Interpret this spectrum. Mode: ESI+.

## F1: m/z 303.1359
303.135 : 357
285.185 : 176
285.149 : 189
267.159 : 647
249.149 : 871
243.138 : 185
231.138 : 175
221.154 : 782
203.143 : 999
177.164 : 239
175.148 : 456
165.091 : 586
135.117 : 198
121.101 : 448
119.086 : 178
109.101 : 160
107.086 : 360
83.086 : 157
C16H24KO3+; most likely C16H24O3 as [M+K]+. No structure assigned. Another ion of the same compound would help confirm this. Elutes at 557 s.
Fragment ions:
  83.086 C6H11+
  107.086 C8H11+
  109.101 C8H13+
  119.086 C9H11+
  121.101 C9H13+
  135.117 C10H15+
  165.091 C10H13O2+
  175.148 C13H19+
  177.164 C13H21+
  203.143 C14H19O+ loss of C2H5KO2
  221.154 C14H21O2+ loss of C2H3KO
  231.138 C15H19O2+ loss of CH5KO
  249.149 C15H21O3+ loss of CH3K
  303.135 C16H24KO3+ (precursor)

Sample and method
Source given for the study: Ocean Environmental Samples
Instrument: Q Exactive
Method: Q Exactive
Study: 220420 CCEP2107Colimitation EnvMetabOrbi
